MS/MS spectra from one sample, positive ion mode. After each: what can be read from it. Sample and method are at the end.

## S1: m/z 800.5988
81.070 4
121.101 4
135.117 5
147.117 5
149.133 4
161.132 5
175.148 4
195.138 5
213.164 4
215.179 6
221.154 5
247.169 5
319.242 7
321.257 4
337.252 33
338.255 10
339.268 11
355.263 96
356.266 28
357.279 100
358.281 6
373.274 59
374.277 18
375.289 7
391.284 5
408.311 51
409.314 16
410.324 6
Tentative composition C48H82NO8+. Another ion of the same compound would help confirm this. Estimated probability 0.54. Observed at 303 s.

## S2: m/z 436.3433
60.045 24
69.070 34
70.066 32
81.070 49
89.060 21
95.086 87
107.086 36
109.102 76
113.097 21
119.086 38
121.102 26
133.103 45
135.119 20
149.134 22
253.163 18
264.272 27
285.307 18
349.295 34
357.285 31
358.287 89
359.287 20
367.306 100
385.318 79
Main product ions: 95.086 C7H11+, 81.070 C6H9+. Tentative composition C26H46NO4+. Estimated probability 0.89. Observed at 303 s.

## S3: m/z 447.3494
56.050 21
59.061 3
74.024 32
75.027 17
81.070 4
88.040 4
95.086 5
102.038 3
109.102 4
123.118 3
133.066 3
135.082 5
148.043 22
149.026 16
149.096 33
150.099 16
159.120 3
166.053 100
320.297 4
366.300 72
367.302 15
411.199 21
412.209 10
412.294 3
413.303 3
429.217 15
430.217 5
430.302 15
Tentative composition C28H47O4+. A better scan would help confirm this. Much of the strong signal is not assigned to this ion. Observed at 300 s.

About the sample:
Species: Mus musculus
MS platform: Q-Exactive
Preparation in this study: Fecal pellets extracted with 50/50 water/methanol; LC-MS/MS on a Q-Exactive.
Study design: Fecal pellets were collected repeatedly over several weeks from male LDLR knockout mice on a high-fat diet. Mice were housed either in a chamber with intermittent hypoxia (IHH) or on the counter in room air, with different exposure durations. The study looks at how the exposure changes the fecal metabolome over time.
Latitude and longitude as deposited: 32.84 N, 117.26 W
Genotype: LDLR knockout
Treatment: room air control
Material: feces
Medium: high-fat diet
Setting: On counter
Time: collection 14
Cage: 4
Dose: 8 weeks
Extract: 50/50 water/methanol
Study: Mouse Fecal Metabolites
